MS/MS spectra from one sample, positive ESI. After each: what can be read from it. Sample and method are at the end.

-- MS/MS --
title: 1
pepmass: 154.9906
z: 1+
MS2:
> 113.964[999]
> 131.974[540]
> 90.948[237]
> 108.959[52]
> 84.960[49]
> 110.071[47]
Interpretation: Reads as inorganic or metal-containing ion. Estimated probability 0.80. RT = 183 s

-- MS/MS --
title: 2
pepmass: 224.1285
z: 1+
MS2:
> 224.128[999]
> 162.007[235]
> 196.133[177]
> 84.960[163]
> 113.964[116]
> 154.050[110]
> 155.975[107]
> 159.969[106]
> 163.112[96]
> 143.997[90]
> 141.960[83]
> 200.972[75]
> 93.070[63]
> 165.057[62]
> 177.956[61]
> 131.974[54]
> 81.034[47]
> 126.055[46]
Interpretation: Best ion formula, uncertain: C12H18NO3+. The call may need more than this one scan. RT = 182 s

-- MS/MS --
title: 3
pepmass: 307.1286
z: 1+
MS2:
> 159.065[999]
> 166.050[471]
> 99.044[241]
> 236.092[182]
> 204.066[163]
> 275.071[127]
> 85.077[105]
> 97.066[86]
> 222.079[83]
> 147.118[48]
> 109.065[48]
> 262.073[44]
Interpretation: Best ion formula, uncertain: C15H19N2O5+. This ion alone may not settle the call. Estimated probability 0.72. RT = 182 s.
Assigned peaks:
  85.077 = C4H9N2+
  97.066 = C6H9O+
  99.044 = C5H7O2+
  109.065 = C7H9O+
  159.065 = C7H11O4+
  166.050 = C8H8NO3+
  204.066 = C11H10NO3+
  236.092 = C12H14NO4+ loss of C3H5NO

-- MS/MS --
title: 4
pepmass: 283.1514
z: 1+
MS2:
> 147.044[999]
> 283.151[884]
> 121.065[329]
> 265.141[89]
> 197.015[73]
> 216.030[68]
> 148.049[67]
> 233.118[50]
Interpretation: Best ion formula, uncertain: C13H24NaO5+. RT = 183 s

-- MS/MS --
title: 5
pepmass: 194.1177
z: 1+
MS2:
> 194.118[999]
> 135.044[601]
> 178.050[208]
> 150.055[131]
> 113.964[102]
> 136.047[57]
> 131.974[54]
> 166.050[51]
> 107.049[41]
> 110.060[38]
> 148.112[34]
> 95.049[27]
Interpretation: C11H16NO2+; most likely C11H15NO2 as [M+H]+. No structure assigned. Estimated probability 0.73. RT = 181 s.
Assigned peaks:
  95.049 = C6H7O+ loss of C5H9NO
  107.049 = C7H7O+ loss of C4H9NO
  110.060 = C6H8NO+ loss of C5H8O
  135.044 = C8H7O2+ loss of C3H9N
  148.112 = C10H14N+ loss of CH2O2
  150.055 = C8H8NO2+ loss of C3H8
  194.118 = C11H16NO2+ (precursor)

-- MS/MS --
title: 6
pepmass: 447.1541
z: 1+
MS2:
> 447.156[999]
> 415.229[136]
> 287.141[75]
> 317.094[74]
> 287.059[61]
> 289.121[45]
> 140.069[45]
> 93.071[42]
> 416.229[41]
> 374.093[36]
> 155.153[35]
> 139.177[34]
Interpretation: Best ion formula, uncertain: C20H28N2NaO6S+. A better scan would help confirm this. Estimated probability 0.71. RT = 182 s.
Assigned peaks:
  93.071 = C7H9+
  140.069 = C5H11NNaO2+
  155.153 = C9H19N2+
  287.059 = C12H15O6S+
  374.093 = C16H19N2NaO5S+•
  447.156 = C20H28N2NaO6S+ (precursor)

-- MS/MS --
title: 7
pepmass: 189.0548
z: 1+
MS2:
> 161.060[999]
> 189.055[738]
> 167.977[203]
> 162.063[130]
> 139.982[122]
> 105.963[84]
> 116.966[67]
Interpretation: Best ion formula, uncertain: C11H9O3+. The call may need more than this one scan. Estimated probability 0.84. RT = 181 s.
Possible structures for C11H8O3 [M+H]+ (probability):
  2-Methoxy-1,4-naphthoquinone, COC1=CC(=O)c2ccccc2C1=O (0.21)
  4-Methoxy-1,2-naphthoquinone, COC1=CC(=O)C(=O)c2ccccc21 (0.10)
  not listed (0.69)
Assigned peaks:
  161.060 = C10H9O2+ loss of CO
  189.055 = C11H9O3+ (precursor)

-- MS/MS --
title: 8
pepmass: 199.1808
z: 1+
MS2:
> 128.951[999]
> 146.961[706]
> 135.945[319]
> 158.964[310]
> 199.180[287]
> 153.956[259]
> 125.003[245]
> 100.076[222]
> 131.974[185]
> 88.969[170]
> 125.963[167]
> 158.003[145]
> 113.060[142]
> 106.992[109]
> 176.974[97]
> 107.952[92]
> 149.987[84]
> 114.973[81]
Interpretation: Best ion formula, uncertain: C11H23N2O+. The call may need more than this one scan. Some main peaks are unassigned, so the spectrum may be mixed. RT = 185 s

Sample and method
Species: Zea mays with Bacillus subtilis
Acquired on: Q-Exactive
Preparation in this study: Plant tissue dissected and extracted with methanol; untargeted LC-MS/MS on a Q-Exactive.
Sample: extract: methanol; treatment: Bacillus subtilis inoculation; material: corn plant tissue
Study: Corn-Bacillus Interaction V
